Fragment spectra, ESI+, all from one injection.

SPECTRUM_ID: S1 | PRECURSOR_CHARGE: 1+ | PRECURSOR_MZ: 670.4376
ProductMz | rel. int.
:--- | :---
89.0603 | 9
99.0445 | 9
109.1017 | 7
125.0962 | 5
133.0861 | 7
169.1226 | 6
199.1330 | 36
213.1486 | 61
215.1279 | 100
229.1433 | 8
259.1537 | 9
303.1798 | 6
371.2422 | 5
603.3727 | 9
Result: Tentative composition C32H64NO13+. Another ion of the same compound would help confirm this. (p = 0.63). RT = 584 s.
Peak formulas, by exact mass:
- 229.1433 C12H21O4+
- 215.1279 C11H19O4+
- 213.1486 C12H21O3+
- 199.1330 C11H19O3+
- 169.1226 C10H17O2+
- 125.0962 C8H13O+
- 109.1017 C8H13+
- 99.0445 C5H7O2+
- 89.0603 C4H9O2+

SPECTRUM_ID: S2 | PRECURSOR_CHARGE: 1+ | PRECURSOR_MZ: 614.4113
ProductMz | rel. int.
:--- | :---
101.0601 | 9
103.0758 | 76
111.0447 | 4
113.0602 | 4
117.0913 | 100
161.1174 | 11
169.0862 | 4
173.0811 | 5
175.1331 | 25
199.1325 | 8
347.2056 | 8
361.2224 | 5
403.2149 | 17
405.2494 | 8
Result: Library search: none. No formula scored well. By mass alone: 161.1174 C8H17O3+, 117.0913 C6H13O2+, 103.0758 C5H11O2+, 101.0601 C5H9O2+. RT = 582 s

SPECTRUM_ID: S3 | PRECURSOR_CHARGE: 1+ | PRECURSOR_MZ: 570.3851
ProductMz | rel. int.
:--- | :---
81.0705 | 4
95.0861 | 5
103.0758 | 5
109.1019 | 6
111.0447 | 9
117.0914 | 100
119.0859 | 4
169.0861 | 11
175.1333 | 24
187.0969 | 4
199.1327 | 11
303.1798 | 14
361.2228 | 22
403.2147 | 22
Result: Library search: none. No formula scored well. By mass alone: 117.0914 C6H13O2+, 111.0447 C6H7O2+, 109.1019 C8H13+, 103.0758 C5H11O2+, 95.0861 C7H11+. RT = 581 s

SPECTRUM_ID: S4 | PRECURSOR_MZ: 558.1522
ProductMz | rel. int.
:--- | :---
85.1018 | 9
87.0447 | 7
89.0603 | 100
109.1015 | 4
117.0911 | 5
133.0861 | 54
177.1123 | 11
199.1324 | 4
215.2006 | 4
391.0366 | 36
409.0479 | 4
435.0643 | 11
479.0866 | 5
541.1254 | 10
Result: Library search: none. No formula scored well. By mass alone: 89.0603 C4H9O2+, 87.0447 C4H7O2+, 85.1018 C6H13+. Commonly read as 89.0603 (polyethylene glycol unit), though other structures fit. RT = 590 s

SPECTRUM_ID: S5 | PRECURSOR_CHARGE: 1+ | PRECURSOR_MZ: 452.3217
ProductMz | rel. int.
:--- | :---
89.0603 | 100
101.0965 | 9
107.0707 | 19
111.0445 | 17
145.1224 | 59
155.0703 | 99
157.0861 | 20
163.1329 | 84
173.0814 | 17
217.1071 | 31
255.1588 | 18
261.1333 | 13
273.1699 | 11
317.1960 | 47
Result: [M+NH4]+ of C22H42O8, probably Bis[2-(2-butoxyethoxy)ethyl] hexandioate, CCCCOCCOCCOC(=O)CCCCC(=O)OCCOCCOCCCC. (p = 0.76). RT = 619 s.
Peak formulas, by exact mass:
- 217.1071 C10H17O5+
- 173.0814 C8H13O4+
- 163.1329 C8H19O3+
- 157.0861 C8H13O3+
- 155.0703 C8H11O3+
- 145.1224 C8H17O2+
- 111.0445 C6H7O2+
- 107.0707 C4H11O3+
- 101.0965 C6H13O+
- 89.0603 C4H9O2+
Chance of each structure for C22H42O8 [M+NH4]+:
- Bis[2-(2-butoxyethoxy)ethyl] hexandioate, CCCCOCCOCCOC(=O)CCCCC(=O)OCCOCCOCCCC 76%
- something else 24%

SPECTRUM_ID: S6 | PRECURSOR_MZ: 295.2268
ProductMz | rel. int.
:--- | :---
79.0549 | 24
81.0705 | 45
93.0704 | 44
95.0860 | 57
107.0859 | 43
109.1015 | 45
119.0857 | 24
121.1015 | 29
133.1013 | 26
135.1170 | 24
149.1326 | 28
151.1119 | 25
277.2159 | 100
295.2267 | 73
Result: Ion formula C18H31O3+; adduct and structure open. (p = 1.00). RT = 595 s.
Peak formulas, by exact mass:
- 295.2267 precursor
- 151.1119 C10H15O+
- 149.1326 C11H17+
- 135.1170 C10H15+
- 121.1015 C9H13+
- 119.0857 C9H11+
- 109.1015 C8H13+
- 107.0859 C8H11+
- 95.0860 C7H11+
- 93.0704 C7H9+
- 81.0705 C6H9+
- 79.0549 C6H7+

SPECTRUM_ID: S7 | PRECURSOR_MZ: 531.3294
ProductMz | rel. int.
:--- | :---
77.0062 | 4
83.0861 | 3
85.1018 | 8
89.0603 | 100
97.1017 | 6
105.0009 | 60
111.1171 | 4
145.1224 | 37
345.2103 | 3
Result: Tentatively tris[2-(2-butoxyethoxy)ethyl] phosphate, CCCCOCCOCCOP(=O)(OCCOCCOCCCC)OCCOCCOCCCC (C24H51O10P, [M+H]+). Likely class: Organic phosphoric acids and derivatives. (p = 0.60). RT = 618 s.
Peak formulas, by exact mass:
- 145.1224 C8H17O2+
- 97.1017 C7H13+
- 89.0603 C4H9O2+
- 85.1018 C6H13+
Chance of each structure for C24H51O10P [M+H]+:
- tris[2-(2-butoxyethoxy)ethyl] phosphate, CCCCOCCOCCOP(=O)(OCCOCCOCCCC)OCCOCCOCCCC 60%
- CC(C)COCCOCCOP(=O)(OCCOCCOCC(C)C)OCCOCCOCC(C)C (in silico) 3%
- something else 37%

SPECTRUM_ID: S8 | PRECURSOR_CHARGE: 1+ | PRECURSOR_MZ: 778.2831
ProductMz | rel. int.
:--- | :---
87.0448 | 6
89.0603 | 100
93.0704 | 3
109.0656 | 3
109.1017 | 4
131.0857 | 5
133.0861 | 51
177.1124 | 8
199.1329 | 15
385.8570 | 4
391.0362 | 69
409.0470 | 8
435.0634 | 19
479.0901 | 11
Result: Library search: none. No formula scored well. By mass alone: 89.0603 C4H9O2+, 87.0448 C4H7O2+. Commonly read as 89.0603 (polyethylene glycol unit), though other structures fit. RT = 588 s

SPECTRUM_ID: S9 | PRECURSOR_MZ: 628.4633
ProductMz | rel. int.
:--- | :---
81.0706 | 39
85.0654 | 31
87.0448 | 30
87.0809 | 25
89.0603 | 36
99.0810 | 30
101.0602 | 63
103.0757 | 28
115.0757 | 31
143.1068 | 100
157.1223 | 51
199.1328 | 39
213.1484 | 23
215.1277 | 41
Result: Tentative composition C31H66NO11+. The call may need more than this one scan. (p = 0.67). RT = 585 s.
Peak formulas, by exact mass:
- 215.1277 C11H19O4+
- 213.1484 C12H21O3+
- 199.1328 C11H19O3+
- 157.1223 C9H17O2+
- 143.1068 C8H15O2+
- 115.0757 C6H11O2+
- 103.0757 C5H11O2+
- 101.0602 C5H9O2+
- 99.0810 C6H11O+
- 89.0603 C4H9O2+
- 87.0809 C5H11O+
- 87.0448 C4H7O2+
- 85.0654 C5H9O+
- 81.0706 C6H9+

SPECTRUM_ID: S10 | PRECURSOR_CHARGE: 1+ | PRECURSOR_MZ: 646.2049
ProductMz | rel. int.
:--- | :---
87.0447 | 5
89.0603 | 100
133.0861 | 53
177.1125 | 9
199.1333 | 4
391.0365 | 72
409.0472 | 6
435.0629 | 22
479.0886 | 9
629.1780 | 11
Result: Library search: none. No formula scored well. By mass alone: 89.0603 C4H9O2+, 87.0447 C4H7O2+. Commonly read as 89.0603 (polyethylene glycol unit), though other structures fit. RT = 589 s

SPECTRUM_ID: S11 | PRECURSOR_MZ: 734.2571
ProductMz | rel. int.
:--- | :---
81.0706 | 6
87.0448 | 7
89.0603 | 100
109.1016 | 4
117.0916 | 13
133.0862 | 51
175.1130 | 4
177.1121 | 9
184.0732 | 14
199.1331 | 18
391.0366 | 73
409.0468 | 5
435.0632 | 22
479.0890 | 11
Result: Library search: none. No formula scored well. By mass alone: 117.0916 C6H13O2+, 89.0603 C4H9O2+, 87.0448 C4H7O2+, 81.0706 C6H9+. Commonly read as 89.0603 (polyethylene glycol unit), though other structures fit. RT = 590 s

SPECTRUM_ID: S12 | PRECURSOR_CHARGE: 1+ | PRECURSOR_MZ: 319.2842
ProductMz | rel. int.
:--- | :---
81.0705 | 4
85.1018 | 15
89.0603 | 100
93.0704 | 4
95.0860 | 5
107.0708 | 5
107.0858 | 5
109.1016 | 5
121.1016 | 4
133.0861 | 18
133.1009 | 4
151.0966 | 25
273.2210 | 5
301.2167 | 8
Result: Likely Triethylene Glycol Monododecyl Ether, CCCCCCCCCCCCOCCOCCOCCO or a close isomer (C18H38O4, [M+H]+). Likely class: Organooxygen compounds. (p = 0.76). RT = 616 s.
Peak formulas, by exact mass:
- 151.0966 C6H15O4+
- 121.1016 C9H13+
- 109.1016 C8H13+
- 107.0858 C8H11+
- 107.0708 C4H11O3+
- 95.0860 C7H11+
- 93.0704 C7H9+
- 85.1018 C6H13+
- 81.0705 C6H9+
Chance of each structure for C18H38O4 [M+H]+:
- Triethylene Glycol Monododecyl Ether, CCCCCCCCCCCCOCCOCCOCCO 76%
- something else 24%

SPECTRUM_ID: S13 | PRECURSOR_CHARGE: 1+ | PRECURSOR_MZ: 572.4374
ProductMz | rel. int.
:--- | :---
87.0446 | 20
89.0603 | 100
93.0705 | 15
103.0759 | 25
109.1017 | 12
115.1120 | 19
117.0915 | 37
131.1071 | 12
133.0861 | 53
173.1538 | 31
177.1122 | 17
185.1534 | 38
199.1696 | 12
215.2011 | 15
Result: C28H62NO10+; most likely C28H58O10 as [M+NH4]+. No structure assigned. A better scan would help confirm this. (p = 0.80). RT = 585 s.
Peak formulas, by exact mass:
- 215.2011 C13H27O2+
- 199.1696 C12H23O2+
- 185.1534 C11H21O2+
- 177.1122 C8H17O4+
- 173.1538 C10H21O2+
- 131.1071 C7H15O2+
- 117.0915 C6H13O2+
- 115.1120 C7H15O+
- 109.1017 C8H13+
- 103.0759 C5H11O2+
- 93.0705 C7H9+
- 89.0603 C4H9O2+
- 87.0446 C4H7O2+
Chance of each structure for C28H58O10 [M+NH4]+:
- COCC(C)OCC(C)OCC(C)OCC(C)OCC(C)OCC(C)OCC(C)OCC(C)OCC(C)O 18%
- COC(C)COC(C)COC(C)COC(C)COC(C)COC(C)COC(C)COC(C)COC(C)CO 6%
- something else 76%

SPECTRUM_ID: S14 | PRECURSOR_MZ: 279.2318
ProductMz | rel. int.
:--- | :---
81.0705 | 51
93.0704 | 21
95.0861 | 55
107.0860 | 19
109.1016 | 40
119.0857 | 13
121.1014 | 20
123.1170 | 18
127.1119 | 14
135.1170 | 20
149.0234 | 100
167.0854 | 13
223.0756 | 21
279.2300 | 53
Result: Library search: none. No formula scored well. By mass alone: 135.1170 C10H15+, 127.1119 C8H15O+, 123.1170 C9H15+, 121.1014 C9H13+, 119.0857 C9H11+, 109.1016 C8H13+, 107.0860 C8H11+, 95.0861 C7H11+, 93.0704 C7H9+, 81.0705 C6H9+. RT = 604 s

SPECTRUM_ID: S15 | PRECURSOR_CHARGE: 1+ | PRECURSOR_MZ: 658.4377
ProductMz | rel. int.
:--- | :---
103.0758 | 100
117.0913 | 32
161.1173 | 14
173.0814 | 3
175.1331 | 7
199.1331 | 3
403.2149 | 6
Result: C31H64NO13+; most likely C31H60O13 as [M+NH4]+. No structure assigned. Likely class: Carboxylic acids and derivatives. A better scan would help confirm this. (p = 0.75). RT = 581 s.
Peak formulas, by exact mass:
- 175.1331 C9H19O3+
- 161.1173 C8H17O3+
- 117.0913 C6H13O2+
- 103.0758 C5H11O2+

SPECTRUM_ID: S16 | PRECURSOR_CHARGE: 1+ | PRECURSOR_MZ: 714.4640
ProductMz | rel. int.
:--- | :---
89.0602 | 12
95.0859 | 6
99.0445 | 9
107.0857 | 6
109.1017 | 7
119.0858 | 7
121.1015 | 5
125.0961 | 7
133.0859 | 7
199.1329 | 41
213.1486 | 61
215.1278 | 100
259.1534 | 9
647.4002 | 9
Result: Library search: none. Formula candidates: C34H68NO14+ 0.68. Top candidate: [M+NH4]+ of C34H64O14. Assuming C34H68NO14+: assigned ions: 647.4002 C33H59O12+, 215.1278 C11H19O4+, 213.1486 C12H21O3+, 199.1329 C11H19O3+, 125.0961 C8H13O+, 121.1015 C9H13+, 119.0858 C9H11+, 109.1017 C8H13+, 107.0857 C8H11+, 99.0445 C5H7O2+, 95.0859 C7H11+, 89.0602 C4H9O2+. RT = 589 s

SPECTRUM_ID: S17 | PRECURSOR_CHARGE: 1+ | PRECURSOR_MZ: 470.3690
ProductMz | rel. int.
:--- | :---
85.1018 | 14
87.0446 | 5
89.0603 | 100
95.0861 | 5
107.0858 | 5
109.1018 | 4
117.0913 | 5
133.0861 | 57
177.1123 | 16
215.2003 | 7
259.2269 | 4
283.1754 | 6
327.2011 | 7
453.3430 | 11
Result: Tentatively CCCCCCCCCOCCOCCOCCOCCOCCOCCOCCO (C23H48O8, [M+NH4]+). Likely class: Organooxygen compounds. (p = 0.61). RT = 592 s.
Peak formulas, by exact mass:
- 453.3430 C23H49O8+ (loss of NH3)
- 283.1754 C12H27O7+
- 215.2003 C13H27O2+
- 177.1123 C8H17O4+
- 117.0913 C6H13O2+
- 107.0858 C8H11+
- 95.0861 C7H11+
- 89.0603 C4H9O2+
- 87.0446 C4H7O2+
- 85.1018 C6H13+
Chance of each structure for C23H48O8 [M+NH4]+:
- CCCCCCCCCOCCOCCOCCOCCOCCOCCOCCO 61%
- something else 39%

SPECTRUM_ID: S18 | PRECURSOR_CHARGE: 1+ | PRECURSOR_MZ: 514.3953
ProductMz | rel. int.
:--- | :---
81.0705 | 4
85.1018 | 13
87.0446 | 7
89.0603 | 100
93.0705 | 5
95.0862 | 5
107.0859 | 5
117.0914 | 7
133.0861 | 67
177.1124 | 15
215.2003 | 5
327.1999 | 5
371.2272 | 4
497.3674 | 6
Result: Tentatively CCCCCCCCCOCCOCCOCCOCCOCCOCCOCCOCCO (C25H52O9, [M+NH4]+). Likely class: Organooxygen compounds. (p = 0.62). RT = 592 s.
Peak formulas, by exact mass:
- 215.2003 C13H27O2+
- 177.1124 C8H17O4+
- 117.0914 C6H13O2+
- 107.0859 C8H11+
- 95.0862 C7H11+
- 93.0705 C7H9+
- 89.0603 C4H9O2+
- 87.0446 C4H7O2+
- 85.1018 C6H13+
- 81.0705 C6H9+
Chance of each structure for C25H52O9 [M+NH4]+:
- CCCCCCCCCOCCOCCOCCOCCOCCOCCOCCOCCO 62%
- something else 38%

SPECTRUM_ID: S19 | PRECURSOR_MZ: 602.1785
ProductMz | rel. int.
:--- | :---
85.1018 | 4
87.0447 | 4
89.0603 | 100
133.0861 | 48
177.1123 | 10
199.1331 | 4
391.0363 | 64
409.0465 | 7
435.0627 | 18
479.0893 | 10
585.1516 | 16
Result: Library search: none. No formula scored well. By mass alone: 89.0603 C4H9O2+. Commonly read as 89.0603 (polyethylene glycol unit), though other structures fit. RT = 590 s

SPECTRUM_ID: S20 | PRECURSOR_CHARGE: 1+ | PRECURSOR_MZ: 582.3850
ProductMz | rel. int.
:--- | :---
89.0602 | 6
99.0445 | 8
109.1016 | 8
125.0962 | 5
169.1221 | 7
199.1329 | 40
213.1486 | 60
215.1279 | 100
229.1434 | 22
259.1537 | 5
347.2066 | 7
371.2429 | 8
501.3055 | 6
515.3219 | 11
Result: Tentative composition C28H56NO11+. Another ion of the same compound would help confirm this. (p = 0.57). RT = 585 s.
Peak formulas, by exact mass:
- 515.3219 C27H47O9+ (loss of CH9NO2)
- 347.2066 C17H31O7+
- 229.1434 C12H21O4+
- 215.1279 C11H19O4+
- 213.1486 C12H21O3+
- 199.1329 C11H19O3+
- 169.1221 C10H17O2+
- 125.0962 C8H13O+
- 109.1016 C8H13+
- 99.0445 C5H7O2+
- 89.0602 C4H9O2+

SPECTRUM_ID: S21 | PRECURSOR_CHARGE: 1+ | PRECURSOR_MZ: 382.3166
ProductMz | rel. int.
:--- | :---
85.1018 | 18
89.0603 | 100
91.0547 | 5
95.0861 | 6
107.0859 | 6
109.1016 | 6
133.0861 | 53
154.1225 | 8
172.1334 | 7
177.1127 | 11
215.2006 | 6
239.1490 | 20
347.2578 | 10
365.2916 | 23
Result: [M+NH4]+ of C19H40O6; a weak lead is 3,6,9,12,15-Pentaoxatetracosan-1-ol, CCCCCCCCCOCCOCCOCCOCCOCCO or something close to it. Likely class: Organooxygen compounds. (p = 0.50). RT = 591 s.
Peak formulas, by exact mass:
- 365.2916 C19H41O6+ (loss of NH3)
- 239.1490 C10H23O6+
- 177.1127 C8H17O4+
- 172.1334 C9H18NO2+
- 154.1225 C9H16NO+
- 109.1016 C8H13+
- 107.0859 C8H11+
- 95.0861 C7H11+
- 91.0547 C7H7+
- 89.0603 C4H9O2+
- 85.1018 C6H13+
Chance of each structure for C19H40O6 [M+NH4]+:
- 3,6,9,12,15-Pentaoxatetracosan-1-ol, CCCCCCCCCOCCOCCOCCOCCOCCO 32%
- something else 68%

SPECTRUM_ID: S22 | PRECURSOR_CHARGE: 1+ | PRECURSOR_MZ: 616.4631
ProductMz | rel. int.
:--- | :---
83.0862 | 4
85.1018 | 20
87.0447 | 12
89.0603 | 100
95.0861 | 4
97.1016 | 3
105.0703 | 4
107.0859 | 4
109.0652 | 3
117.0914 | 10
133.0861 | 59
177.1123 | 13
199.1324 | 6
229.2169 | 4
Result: [M+NH4]+ of C30H62O11; a weak lead is CCCCCCCCCCOCCOCCOCCOCCOCCOCCOCCOCCOCCOCCO or something close to it. Likely class: Organooxygen compounds. (p = 0.51). RT = 611 s.
Peak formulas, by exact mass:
- 229.2169 C14H29O2+
- 177.1123 C8H17O4+
- 117.0914 C6H13O2+
- 89.0603 C4H9O2+
- 87.0447 C4H7O2+
- 85.1018 C6H13+
Chance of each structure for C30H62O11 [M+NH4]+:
- CCCCCCCCCCOCCOCCOCCOCCOCCOCCOCCOCCOCCOCCO 35%
- something else 65%

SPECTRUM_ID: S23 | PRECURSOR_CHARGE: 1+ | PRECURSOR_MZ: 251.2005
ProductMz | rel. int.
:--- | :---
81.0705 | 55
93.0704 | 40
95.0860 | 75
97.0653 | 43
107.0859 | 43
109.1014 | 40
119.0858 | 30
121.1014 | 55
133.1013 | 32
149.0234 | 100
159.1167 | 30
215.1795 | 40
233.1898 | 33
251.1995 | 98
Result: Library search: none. No formula scored well. Losses from the precursor: H2O to 233.1898, 2 H2O to 215.1795. By mass alone: 121.1014 C9H13+, 119.0858 C9H11+, 109.1014 C8H13+, 107.0859 C8H11+, 97.0653 C6H9O+, 95.0860 C7H11+, 93.0704 C7H9+, 81.0705 C6H9+. RT = 598 s

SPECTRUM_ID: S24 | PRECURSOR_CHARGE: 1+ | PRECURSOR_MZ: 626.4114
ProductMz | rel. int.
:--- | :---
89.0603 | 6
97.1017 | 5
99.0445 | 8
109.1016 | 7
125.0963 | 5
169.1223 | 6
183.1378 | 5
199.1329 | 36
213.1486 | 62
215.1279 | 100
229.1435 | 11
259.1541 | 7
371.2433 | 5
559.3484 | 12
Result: Tentative composition C30H60NO12+. Another ion of the same compound would help confirm this. (p = 0.70). RT = 584 s.
Peak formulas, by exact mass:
- 559.3484 C29H51O10+ (loss of CH9NO2)
- 259.1541 C13H23O5+
- 229.1435 C12H21O4+
- 215.1279 C11H19O4+
- 213.1486 C12H21O3+
- 199.1329 C11H19O3+
- 183.1378 C11H19O2+
- 169.1223 C10H17O2+
- 125.0963 C8H13O+
- 109.1016 C8H13+
- 99.0445 C5H7O2+
- 97.1017 C7H13+
- 89.0603 C4H9O2+

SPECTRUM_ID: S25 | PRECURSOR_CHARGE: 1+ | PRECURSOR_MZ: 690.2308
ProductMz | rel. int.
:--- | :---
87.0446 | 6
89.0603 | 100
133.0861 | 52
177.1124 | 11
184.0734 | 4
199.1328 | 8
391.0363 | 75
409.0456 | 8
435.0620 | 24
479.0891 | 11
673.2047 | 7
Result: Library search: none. No formula scored well. By mass alone: 89.0603 C4H9O2+, 87.0446 C4H7O2+. Commonly read as 89.0603 (polyethylene glycol unit), though other structures fit. RT = 590 s

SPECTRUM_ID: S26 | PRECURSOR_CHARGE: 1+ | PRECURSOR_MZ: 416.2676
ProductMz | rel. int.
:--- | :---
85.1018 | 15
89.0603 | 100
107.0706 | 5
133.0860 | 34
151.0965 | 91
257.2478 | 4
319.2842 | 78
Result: Likely 2-[2-(2-dodecoxyethoxy)ethoxy]ethyl hydrogen sulfate, CCCCCCCCCCCCOCCOCCOCCOS(=O)(=O)O or a close isomer (C18H38O7S, [M+NH4]+). Likely class: Organic sulfuric acids and derivatives. (p = 0.70). RT = 617 s.
Peak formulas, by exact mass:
- 319.2842 C18H39O4+ (loss of H3NO3S)
- 151.0965 C6H15O4+
- 107.0706 C4H11O3+
- 89.0603 C4H9O2+
- 85.1018 C6H13+
Chance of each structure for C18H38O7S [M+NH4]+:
- 2-[2-(2-dodecoxyethoxy)ethoxy]ethyl hydrogen sulfate, CCCCCCCCCCCCOCCOCCOCCOS(=O)(=O)O 70%
- something else 30%

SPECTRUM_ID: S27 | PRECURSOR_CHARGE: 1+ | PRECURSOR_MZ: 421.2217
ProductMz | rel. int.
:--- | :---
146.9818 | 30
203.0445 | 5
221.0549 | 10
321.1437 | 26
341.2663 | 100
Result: [M+Na]+ of C18H38O7S; a weak lead is 2-[2-(2-dodecoxyethoxy)ethoxy]ethyl hydrogen sulfate, CCCCCCCCCCCCOCCOCCOCCOS(=O)(=O)O or something close to it. (p = 0.69). RT = 617 s.
Peak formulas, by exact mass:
- 341.2663 C18H38NaO4+ (loss of SO3)
Chance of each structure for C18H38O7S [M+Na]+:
- 2-[2-(2-dodecoxyethoxy)ethoxy]ethyl hydrogen sulfate, CCCCCCCCCCCCOCCOCCOCCOS(=O)(=O)O 69%
- something else 31%

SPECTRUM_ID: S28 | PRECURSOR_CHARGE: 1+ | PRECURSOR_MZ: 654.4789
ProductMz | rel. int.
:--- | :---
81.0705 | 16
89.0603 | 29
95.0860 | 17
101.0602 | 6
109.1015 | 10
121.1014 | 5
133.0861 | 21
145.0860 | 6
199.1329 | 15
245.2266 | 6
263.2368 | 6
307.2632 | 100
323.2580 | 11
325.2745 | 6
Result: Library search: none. No formula scored well. By mass alone: 145.0860 C7H13O3+, 121.1014 C9H13+, 109.1015 C8H13+, 101.0602 C5H9O2+, 95.0860 C7H11+, 89.0603 C4H9O2+, 81.0705 C6H9+. Commonly read as 89.0603 (polyethylene glycol unit), though other structures fit. RT = 603 s

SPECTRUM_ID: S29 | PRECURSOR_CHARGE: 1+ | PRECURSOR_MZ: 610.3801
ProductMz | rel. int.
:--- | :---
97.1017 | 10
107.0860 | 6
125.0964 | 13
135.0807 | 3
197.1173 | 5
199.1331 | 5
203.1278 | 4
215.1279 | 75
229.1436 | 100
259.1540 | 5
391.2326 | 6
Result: Tentative composition C29H56NO12+. (p = 0.56). RT = 578 s.
Peak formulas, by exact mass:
- 391.2326 C19H35O8+
- 259.1540 C13H23O5+
- 229.1436 C12H21O4+
- 215.1279 C11H19O4+
- 203.1278 C10H19O4+
- 199.1331 C11H19O3+
- 197.1173 C11H17O3+
- 125.0964 C8H13O+
- 107.0860 C8H11+
- 97.1017 C7H13+

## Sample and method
Source given for the study: environmental samples
Acquired on: Q Exactive
Preparation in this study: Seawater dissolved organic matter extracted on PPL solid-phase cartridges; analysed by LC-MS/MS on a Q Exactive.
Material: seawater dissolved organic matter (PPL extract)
Setting: coastal survey (MBHUI)
Extract: PPL solid phase extraction
Data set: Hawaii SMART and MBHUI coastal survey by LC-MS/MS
Tags: DOM, Hawaii, Non-targeted LC-MS/MS
Repository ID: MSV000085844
